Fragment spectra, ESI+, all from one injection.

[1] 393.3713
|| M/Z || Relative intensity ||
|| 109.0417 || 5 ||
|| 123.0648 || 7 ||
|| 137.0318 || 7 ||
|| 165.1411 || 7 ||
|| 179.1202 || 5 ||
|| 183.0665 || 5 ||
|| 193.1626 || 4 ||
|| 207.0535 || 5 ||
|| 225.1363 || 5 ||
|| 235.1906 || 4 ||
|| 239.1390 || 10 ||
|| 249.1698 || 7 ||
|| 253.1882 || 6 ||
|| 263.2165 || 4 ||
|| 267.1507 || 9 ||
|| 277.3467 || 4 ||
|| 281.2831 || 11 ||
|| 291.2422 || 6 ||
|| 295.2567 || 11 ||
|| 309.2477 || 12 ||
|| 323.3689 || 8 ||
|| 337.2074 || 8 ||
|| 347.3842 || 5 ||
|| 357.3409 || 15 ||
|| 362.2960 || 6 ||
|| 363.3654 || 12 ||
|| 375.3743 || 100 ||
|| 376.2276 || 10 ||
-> Best ion formula, uncertain: C26H49O2+. This scan alone may not settle the call. Much of the strong signal is not assigned to this ion. Retention 45.1 min.

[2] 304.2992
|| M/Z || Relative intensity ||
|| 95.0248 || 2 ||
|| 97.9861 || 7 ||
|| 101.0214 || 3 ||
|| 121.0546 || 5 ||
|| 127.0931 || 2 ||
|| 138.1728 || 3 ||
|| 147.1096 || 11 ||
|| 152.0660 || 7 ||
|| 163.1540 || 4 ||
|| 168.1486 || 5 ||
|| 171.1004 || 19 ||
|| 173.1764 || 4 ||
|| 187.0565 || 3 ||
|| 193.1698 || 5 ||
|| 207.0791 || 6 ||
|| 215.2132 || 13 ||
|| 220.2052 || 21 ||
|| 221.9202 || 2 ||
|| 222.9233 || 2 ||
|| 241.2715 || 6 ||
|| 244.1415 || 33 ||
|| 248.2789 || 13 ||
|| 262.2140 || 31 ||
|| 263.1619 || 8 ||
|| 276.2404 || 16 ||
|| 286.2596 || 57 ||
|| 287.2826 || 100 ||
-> Best ion formula, uncertain: C21H38N+. Retention 47.6 min.

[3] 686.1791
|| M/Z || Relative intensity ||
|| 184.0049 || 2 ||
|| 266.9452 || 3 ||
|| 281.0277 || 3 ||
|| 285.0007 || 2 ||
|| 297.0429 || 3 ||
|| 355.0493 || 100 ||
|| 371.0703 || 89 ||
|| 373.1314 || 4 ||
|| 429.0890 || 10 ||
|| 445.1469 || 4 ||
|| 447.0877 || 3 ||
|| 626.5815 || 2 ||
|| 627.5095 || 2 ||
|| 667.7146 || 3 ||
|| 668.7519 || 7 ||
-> Reads as siloxane background ion. This scan alone may not settle the call. Retention 51.4 min.

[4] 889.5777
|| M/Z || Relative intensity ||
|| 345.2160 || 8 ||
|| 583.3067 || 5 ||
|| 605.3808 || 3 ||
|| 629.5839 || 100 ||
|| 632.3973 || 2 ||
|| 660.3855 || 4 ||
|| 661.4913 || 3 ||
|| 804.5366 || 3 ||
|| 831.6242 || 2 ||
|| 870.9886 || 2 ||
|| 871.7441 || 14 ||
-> Composition C47H86O13P+; not identified further. This scan alone may not settle the call. Retention 51.5 min.

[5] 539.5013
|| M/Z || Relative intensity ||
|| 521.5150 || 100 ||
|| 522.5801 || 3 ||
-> Reads as inorganic or metal-containing ion. Retention 54.8 min.

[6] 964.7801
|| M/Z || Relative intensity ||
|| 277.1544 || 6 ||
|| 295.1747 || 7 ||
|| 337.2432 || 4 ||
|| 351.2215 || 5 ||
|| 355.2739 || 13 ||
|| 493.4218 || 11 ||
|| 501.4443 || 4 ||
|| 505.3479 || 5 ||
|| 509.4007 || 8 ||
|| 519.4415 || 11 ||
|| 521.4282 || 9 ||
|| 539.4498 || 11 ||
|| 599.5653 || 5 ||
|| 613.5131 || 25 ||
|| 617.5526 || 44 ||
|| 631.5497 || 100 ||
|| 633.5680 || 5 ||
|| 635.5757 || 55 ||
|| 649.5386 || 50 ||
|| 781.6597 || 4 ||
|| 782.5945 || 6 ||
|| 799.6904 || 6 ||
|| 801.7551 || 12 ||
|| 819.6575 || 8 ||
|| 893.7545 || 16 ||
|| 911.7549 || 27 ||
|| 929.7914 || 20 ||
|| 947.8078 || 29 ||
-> Best ion formula, uncertain: C57H106NO10+. Retention 56.1 min.
Fragment ions: 295.1747 C13H27O7+; 501.4443 C37H57+; 505.3479 C37H45O+; 509.4007 C34H53O3+; 519.4415 C33H59O4+; 617.5526 C40H73O4+; 631.5497 C37H75O7+; 633.5680 C37H77O7+; 649.5386 C40H73O6+; 801.7551 C49H101O7+; 911.7549 C54H103O10+

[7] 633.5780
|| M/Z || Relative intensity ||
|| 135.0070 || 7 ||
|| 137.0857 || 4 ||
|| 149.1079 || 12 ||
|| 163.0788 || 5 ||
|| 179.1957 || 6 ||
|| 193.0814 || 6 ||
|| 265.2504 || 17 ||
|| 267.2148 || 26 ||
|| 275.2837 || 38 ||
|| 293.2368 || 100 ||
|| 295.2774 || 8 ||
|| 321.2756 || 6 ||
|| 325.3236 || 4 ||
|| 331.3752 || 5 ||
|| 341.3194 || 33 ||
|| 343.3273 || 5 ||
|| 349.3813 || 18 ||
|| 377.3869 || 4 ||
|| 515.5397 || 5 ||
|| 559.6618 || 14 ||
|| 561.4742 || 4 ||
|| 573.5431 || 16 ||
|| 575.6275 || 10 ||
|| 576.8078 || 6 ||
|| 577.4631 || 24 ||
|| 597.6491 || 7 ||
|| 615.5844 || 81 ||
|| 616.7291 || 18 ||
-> Best ion formula, uncertain: C41H77O4+. This scan alone may not settle the call. Retention 56.3 min.

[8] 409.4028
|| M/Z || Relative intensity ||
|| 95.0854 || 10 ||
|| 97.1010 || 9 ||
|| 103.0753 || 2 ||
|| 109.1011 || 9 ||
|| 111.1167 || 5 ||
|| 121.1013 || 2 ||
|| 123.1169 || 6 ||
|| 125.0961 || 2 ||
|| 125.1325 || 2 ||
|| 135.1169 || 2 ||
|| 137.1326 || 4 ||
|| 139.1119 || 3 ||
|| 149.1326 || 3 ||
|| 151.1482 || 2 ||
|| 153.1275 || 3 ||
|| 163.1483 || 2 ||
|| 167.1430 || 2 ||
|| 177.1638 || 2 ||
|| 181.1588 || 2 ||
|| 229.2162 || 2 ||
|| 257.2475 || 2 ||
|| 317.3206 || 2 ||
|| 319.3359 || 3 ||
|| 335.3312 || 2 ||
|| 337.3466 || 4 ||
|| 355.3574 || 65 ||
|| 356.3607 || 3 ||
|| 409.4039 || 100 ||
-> Formula candidates: C27H53O2+, score 0.87. If right, neutral C27H52O2, [M+H]+. Assuming C27H53O2+: assigned ions: 355.3574 C23H47O2+, 337.3466 C23H45O+, 139.1119 C9H15O+, 137.1326 C10H17+, 123.1169 C9H15+, 111.1167 C8H15+, 109.1011 C8H13+, 97.1010 C7H13+, 95.0854 C7H11+. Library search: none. Retention 56.3 min.

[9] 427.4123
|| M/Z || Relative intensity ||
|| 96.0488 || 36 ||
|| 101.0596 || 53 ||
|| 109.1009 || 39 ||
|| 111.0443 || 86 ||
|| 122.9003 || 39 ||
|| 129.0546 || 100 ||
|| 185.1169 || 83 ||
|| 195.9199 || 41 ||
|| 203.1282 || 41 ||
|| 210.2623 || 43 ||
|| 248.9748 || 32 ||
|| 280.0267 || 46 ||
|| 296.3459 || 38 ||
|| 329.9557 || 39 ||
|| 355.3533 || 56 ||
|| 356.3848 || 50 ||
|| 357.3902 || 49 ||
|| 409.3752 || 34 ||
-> Best ion formula, uncertain: C27H55O3+. This scan alone may not settle the call. Retention 56.4 min.

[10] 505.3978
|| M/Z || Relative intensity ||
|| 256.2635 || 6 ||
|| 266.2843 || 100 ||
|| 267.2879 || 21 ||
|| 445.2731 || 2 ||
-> Formula candidates: C30H53N2O4+, score 0.58. If right, neutral C30H52N2O4, [M+H]+. Assuming C30H53N2O4+: fragment formulas: 266.2843 C18H36N+, 256.2635 C16H34NO+. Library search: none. Retention 56.9 min.

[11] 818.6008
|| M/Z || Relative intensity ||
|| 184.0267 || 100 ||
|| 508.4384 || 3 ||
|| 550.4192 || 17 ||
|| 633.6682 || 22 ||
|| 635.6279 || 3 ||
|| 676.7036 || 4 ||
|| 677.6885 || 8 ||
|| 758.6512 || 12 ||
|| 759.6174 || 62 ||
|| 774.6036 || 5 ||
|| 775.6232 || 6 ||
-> Best ion formula, uncertain: C46H86NNaO7P+. Another ion of the same compound would help confirm this. Retention 57.0 min.

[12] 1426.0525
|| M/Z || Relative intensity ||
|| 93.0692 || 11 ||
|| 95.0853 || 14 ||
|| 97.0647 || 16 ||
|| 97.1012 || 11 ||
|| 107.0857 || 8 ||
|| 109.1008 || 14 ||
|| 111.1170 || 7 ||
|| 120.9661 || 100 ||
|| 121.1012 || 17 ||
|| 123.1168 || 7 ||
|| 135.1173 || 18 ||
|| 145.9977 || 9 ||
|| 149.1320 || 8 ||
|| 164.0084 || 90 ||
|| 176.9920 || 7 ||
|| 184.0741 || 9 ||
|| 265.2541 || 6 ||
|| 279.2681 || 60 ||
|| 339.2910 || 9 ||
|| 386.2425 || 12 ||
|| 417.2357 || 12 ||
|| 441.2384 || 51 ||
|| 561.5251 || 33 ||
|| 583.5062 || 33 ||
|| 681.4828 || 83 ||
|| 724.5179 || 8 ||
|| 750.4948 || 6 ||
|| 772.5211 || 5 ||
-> Composition C78H152N2NaO14P2+; not identified further. Likely class: Glycerophospholipids. Another ion of the same compound would help confirm this. Retention 57.8 min.
Fragment ions: 93.0692 C7H9+; 95.0853 C7H11+; 97.0647 C6H9O+; 97.1012 C7H13+; 107.0857 C8H11+; 109.1008 C8H13+; 111.1170 C8H15+; 121.1012 C9H13+; 123.1168 C9H15+; 135.1173 C10H15+; 145.9977 C2H6NNaO3P+; 149.1320 C11H17+; 164.0084 C2H8NNaO4P+; 176.9920 C3H7NaO5P+; 279.2681 C19H35O+; 386.2425 C18H38NNaO4P+

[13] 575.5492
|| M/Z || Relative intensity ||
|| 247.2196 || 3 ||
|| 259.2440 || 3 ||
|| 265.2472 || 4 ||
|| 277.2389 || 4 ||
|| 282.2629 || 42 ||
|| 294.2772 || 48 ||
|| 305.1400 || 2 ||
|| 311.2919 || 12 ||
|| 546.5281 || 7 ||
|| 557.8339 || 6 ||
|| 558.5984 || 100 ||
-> Composition C37H71N2O2+; not identified further. This scan alone may not settle the call. Much of the strong signal is not assigned to this ion. Retention 60.0 min.

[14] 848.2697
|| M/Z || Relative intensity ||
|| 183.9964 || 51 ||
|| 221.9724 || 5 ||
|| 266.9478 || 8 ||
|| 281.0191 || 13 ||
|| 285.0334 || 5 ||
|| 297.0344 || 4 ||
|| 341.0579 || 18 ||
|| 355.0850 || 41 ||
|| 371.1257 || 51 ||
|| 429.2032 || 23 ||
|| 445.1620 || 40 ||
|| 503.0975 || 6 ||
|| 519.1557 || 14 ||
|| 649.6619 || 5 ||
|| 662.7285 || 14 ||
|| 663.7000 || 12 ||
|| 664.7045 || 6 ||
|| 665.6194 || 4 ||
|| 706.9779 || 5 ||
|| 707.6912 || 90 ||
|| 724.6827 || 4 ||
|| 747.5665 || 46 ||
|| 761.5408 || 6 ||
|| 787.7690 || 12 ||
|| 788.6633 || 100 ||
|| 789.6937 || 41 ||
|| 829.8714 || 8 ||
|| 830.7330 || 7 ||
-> Reads as siloxane background ion. This scan alone may not settle the call. Retention 60.0 min.

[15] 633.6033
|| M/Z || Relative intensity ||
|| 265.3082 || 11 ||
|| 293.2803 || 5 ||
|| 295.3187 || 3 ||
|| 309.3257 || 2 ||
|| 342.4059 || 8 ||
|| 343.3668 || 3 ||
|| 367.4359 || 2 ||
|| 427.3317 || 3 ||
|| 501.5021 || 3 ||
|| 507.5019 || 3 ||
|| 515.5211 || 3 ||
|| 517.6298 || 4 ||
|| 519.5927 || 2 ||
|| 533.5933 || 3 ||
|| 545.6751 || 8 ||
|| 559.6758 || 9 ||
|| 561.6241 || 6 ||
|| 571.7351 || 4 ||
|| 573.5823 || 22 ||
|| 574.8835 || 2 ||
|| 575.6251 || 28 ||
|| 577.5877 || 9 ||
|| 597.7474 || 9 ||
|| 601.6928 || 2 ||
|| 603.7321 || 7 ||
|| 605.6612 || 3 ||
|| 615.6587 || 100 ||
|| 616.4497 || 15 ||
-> Reads as inorganic or metal-containing ion. Retention 60.1 min.

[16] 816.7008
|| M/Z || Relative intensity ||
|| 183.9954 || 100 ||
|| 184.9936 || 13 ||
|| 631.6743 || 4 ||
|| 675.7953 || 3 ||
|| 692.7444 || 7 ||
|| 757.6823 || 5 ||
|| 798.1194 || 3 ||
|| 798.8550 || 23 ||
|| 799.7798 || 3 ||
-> Best ion formula, uncertain: C47H96N2O6P+. What was isolated is the M+1 isotope of that ion. Retention 64.4 min.

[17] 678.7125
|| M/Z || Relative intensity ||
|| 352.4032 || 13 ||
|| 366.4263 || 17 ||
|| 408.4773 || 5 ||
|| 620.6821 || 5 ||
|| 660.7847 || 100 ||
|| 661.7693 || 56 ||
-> Reads as inorganic or metal-containing ion. Retention 67.3 min.

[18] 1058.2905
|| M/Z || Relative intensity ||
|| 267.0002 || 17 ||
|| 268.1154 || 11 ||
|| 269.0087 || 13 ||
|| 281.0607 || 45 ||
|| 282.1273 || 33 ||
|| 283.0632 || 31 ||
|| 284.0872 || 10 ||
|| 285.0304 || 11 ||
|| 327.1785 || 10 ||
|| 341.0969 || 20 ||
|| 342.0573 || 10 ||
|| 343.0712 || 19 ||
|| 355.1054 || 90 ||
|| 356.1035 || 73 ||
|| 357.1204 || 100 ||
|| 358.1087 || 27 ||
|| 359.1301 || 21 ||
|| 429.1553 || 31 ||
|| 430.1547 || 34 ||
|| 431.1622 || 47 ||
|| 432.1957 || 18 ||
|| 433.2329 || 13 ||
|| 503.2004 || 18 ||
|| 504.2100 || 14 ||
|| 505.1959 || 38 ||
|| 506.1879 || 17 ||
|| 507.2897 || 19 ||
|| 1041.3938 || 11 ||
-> Reads as siloxane background ion. This scan alone may not settle the call. Retention 68.2 min.

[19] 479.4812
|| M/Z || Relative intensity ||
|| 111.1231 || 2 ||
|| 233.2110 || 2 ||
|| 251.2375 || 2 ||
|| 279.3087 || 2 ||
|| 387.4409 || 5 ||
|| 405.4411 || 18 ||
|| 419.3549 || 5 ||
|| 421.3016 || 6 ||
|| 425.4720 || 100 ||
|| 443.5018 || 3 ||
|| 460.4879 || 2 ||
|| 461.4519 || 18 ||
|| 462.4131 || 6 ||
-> Best ion formula, uncertain: C32H63O2+. Retention 70.0 min.
Fragment ions: 425.4720 C29H61O+

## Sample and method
Source: Homo sapiens
Mass spectrometer: LTQ Orbitrap Velos
Method: lipidomics, positive mode
Treatment: MERS-CoV delta4b mutant infection
Material: Calu-3 2B4 cells
Time: 18 hours
Dataset: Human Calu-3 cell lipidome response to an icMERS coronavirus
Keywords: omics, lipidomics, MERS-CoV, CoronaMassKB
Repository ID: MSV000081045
